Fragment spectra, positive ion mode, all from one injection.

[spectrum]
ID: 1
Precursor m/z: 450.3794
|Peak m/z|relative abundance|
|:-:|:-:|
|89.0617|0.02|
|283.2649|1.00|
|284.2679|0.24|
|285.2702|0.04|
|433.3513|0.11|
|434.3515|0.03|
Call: Composition C24H52NO6+; not identified further. Some main peaks are unassigned, so the spectrum may be mixed. It comes off at 7.6 min.

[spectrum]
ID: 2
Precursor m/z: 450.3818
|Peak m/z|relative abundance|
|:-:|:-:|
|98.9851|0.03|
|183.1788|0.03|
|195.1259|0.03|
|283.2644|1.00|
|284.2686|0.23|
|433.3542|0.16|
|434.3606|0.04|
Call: Composition C24H52NO6+; not identified further. Some main peaks are unassigned, so the spectrum may be mixed. It comes off at 7.7 min.

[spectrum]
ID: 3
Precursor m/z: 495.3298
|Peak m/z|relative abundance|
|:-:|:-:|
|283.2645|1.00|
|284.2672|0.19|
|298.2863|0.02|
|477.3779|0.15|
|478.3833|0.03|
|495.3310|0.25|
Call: Best ion formula, uncertain: C28H47O7+. A better scan would help confirm this. It comes off at 7.7 min.

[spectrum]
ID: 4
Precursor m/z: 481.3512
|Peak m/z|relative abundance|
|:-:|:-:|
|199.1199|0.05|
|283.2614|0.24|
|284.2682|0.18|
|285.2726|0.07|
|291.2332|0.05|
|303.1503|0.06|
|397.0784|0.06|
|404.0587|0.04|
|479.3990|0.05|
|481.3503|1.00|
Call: Best ion formula, uncertain: C26H50NaO6+. Another ion of the same compound would help confirm this. It comes off at 7.7 min.

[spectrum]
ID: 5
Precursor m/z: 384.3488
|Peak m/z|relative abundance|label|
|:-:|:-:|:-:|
|81.0699|0.07|C6H9+|
|121.1055|0.08||
|123.1184|0.13||
|135.1180|0.09||
|161.1370|0.08||
|254.2533|0.08||
|303.3121|0.11||
|321.3122|0.11||
|338.3419|1.00|C22H44NO+ (loss of CH2O2)|
|339.3442|0.09||
Call: Best ion formula, uncertain: C23H46NO3+. Confidence 0.60. It comes off at 7.7 min.

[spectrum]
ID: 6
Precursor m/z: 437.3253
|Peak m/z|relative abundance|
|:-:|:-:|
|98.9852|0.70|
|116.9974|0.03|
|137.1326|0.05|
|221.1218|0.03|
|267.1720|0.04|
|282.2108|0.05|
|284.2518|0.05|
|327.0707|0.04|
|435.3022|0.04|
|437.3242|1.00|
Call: Best ion formula, uncertain: C24H46NaO5+. Another ion of the same compound would help confirm this. It comes off at 7.7 min.

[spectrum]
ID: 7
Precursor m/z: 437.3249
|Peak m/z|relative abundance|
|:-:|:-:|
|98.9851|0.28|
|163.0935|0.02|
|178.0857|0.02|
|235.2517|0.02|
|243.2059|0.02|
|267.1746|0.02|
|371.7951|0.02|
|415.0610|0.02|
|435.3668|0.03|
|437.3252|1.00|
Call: Best ion formula, uncertain: C24H46NaO5+. Another ion of the same compound would help confirm this. It comes off at 7.7 min.

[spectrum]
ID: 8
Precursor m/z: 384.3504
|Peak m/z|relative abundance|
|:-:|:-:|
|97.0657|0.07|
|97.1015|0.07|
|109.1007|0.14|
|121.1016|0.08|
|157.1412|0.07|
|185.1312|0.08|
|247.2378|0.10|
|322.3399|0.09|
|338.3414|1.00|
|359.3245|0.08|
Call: By mass alone: 121.1016 C9H13+, 109.1007 C8H13+, 97.1015 C7H13+. No formula scored well. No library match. It comes off at 7.8 min.

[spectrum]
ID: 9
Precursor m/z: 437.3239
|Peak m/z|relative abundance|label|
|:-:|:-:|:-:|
|89.0619|0.02||
|91.0539|0.02|C7H7+|
|98.9848|0.38||
|116.9937|0.05||
|165.1650|0.02||
|267.1766|0.02||
|283.2714|0.02||
|354.1754|0.02||
|435.2876|0.02||
|437.3239|1.00|C24H46NaO5+ precursor|
Call: Best ion formula, uncertain: C24H46NaO5+. Another ion of the same compound would help confirm this. Confidence 0.68. It comes off at 7.8 min.

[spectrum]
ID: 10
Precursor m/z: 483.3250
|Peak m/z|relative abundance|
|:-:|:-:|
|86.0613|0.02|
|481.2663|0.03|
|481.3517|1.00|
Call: Best ion formula, uncertain: C26H47N2O4S+. Another ion of the same compound would help confirm this. Some main peaks are unassigned, so the spectrum may be mixed. It comes off at 7.8 min.

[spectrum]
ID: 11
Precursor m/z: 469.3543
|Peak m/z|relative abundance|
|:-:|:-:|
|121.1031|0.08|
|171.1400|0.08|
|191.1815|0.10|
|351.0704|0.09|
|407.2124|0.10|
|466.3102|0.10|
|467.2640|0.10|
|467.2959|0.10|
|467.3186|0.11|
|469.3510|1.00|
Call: Best ion formula, uncertain: C27H49O6+. A better scan would help confirm this. It comes off at 7.8 min.

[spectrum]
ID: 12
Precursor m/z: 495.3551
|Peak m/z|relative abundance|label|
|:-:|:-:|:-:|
|89.0606|0.24||
|107.0710|0.09|C4H11O3+|
|133.0876|0.35||
|171.1367|0.24|C10H19O2+|
|177.1141|0.19||
|199.1283|0.09||
|221.1396|0.06||
|227.2016|0.31||
|311.2950|1.00|C20H39O2+ (loss of C4H13N2O4P)|
|312.2991|0.27||
Call: Best ion formula, uncertain: C24H52N2O6P+. A better scan would help confirm this. Confidence 0.78. It comes off at 7.9 min.

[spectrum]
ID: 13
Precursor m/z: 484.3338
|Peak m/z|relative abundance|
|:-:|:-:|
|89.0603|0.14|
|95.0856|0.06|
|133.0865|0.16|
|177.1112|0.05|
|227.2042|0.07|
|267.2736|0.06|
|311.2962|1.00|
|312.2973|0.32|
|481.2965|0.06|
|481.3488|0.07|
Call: By mass alone: 95.0856 C7H11+, 89.0603 C4H9O2+. No formula scored well. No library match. It comes off at 7.9 min.

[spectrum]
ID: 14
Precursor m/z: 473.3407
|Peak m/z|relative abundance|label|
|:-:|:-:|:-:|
|89.0624|0.25||
|133.0844|0.26||
|171.1417|0.15||
|177.1136|0.10||
|199.1679|0.11|C12H23O2+|
|227.2010|0.07|C14H27O2+|
|311.2938|1.00|C20H39O2+ (loss of C11H7Na)|
|312.2998|0.21||
|327.2046|0.06||
|471.3281|0.12||
Call: Tentatively Phylloquinone, CC(=CCC1=C(C)C(=O)c2ccccc2C1=O)CCCC(C)CCCC(C)CCCC(C)C or a related isomer (C31H46O2, [M+Na]+). A better scan would help confirm this. Confidence 0.54. It comes off at 7.9 min.
Chance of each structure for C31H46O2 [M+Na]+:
  Phylloquinone, CC(=CCC1=C(C)C(=O)c2ccccc2C1=O)CCCC(C)CCCC(C)CCCC(C)C, p=54%
  something else, p=46%

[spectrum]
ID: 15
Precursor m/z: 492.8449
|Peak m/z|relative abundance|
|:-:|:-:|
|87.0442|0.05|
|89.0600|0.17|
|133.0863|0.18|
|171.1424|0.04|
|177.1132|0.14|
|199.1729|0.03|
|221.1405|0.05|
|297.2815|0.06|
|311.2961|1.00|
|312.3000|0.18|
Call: By mass alone: 89.0600 C4H9O2+. No formula scored well. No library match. It comes off at 7.9 min.

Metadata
Organism: Homo sapiens
Instrument: maXis impact HD
Material: stool (fecal swab)
Extract: 90% ethanol-water
Method: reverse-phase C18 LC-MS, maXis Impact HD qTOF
Data set: American Gut Phase 1 - Metabolomics
